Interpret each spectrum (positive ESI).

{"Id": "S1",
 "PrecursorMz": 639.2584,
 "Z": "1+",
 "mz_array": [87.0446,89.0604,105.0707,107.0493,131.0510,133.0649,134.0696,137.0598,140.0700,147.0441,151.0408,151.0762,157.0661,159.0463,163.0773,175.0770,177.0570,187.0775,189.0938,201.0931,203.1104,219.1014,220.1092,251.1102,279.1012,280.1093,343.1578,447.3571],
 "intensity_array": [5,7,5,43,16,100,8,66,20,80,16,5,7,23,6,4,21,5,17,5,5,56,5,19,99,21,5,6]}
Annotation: By mass alone: 151.0762 C9H11O2+, 107.0493 C7H7O+, 105.0707 C8H9+, 89.0604 C4H9O2+, 87.0446 C4H7O2+. No confident formula. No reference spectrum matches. RT 4.7 min.

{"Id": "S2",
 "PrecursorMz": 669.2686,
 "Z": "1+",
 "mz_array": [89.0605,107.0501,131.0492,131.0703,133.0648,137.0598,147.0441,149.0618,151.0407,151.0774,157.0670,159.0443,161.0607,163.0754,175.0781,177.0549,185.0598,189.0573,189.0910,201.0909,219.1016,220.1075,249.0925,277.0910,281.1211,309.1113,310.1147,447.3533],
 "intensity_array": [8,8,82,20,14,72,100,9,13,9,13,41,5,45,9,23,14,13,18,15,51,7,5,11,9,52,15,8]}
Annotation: By mass alone: 107.0501 C7H7O+, 89.0605 C4H9O2+. No confident formula. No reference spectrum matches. RT 4.7 min.

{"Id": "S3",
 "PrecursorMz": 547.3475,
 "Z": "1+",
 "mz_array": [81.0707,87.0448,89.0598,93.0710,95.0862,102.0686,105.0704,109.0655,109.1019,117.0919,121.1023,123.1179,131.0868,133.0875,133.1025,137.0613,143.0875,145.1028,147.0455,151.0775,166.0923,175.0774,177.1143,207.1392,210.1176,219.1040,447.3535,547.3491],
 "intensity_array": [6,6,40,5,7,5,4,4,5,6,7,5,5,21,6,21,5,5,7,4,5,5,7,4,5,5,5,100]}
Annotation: By mass alone: 117.0919 C6H13O2+, 109.1019 C8H13+, 109.0655 C7H9O+, 105.0704 C8H9+, 95.0862 C7H11+, 89.0598 C4H9O2+, 87.0448 C4H7O2+, 81.0707 C6H9+. Possible markers: 89.0598 (polyethylene glycol unit). No confident formula. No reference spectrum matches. RT 4.7 min.

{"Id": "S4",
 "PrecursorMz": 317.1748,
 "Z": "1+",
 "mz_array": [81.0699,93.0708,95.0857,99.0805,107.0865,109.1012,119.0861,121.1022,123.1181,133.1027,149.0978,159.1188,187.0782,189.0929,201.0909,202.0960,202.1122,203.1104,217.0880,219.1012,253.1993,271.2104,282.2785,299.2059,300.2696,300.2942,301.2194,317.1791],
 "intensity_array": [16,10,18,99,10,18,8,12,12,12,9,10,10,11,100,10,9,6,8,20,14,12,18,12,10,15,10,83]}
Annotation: Tentative formulas, best first: C19H25O4+ 0.56. The first would be C19H24O4 as [M+H]+. Assuming C19H25O4+: peaks explained: 219.1012 C13H15O3+, 201.0909 C13H13O2+, 121.1022 C9H13+, 119.0861 C9H11+, 109.1012 C8H13+, 107.0865 C8H11+, 99.0805 C6H11O+, 95.0857 C7H11+, 93.0708 C7H9+, 81.0699 C6H9+. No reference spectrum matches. RT 4.7 min.

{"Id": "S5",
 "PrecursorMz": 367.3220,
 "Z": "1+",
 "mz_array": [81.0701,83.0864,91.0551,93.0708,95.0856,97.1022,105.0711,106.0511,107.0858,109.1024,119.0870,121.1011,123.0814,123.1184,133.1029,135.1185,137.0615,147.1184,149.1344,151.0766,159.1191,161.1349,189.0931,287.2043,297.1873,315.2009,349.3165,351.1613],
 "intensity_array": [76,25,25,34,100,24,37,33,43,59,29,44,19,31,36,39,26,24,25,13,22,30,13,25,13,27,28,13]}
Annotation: By mass alone: 123.0814 C8H11O+, 121.1011 C9H13+, 107.0858 C8H11+, 95.0856 C7H11+, 93.0708 C7H9+, 91.0551 C7H7+, 83.0864 C6H11+, 81.0701 C6H9+. Possible markers: 91.0551 (benzyl or tropylium). No confident formula. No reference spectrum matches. RT 4.9 min.

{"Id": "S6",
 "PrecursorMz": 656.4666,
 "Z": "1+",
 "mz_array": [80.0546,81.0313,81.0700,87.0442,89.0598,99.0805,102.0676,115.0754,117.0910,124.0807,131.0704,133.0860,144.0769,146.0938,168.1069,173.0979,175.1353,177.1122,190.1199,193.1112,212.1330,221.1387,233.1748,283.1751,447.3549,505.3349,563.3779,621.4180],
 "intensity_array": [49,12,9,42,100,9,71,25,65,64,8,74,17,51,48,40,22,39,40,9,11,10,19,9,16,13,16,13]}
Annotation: By mass alone: 89.0598 C4H9O2+, 87.0442 C4H7O2+, 81.0700 C6H9+. Possible markers: 89.0598 (polyethylene glycol unit). No confident formula. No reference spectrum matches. RT 6.6 min.

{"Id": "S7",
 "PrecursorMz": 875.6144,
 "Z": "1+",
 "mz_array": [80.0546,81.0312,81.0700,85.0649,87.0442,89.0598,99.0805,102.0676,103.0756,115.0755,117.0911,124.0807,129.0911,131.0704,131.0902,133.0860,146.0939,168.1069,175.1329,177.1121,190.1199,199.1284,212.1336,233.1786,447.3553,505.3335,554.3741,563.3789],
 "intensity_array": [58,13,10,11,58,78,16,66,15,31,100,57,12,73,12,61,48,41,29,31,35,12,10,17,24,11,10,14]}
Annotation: By mass alone: 103.0756 C5H11O2+, 89.0598 C4H9O2+, 87.0442 C4H7O2+, 81.0700 C6H9+. Possible markers: 89.0598 (polyethylene glycol unit). No confident formula. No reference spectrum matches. RT 6.6 min.

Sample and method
Sample origin: Zea mays with Bacillus subtilis
MS platform: Q-Exactive
Preparation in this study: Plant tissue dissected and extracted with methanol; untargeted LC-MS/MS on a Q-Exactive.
Material: corn plant tissue
Extract: methanol
Treatment: Bacillus subtilis inoculation
Project: Corn-Bacillus Interaction V
Repository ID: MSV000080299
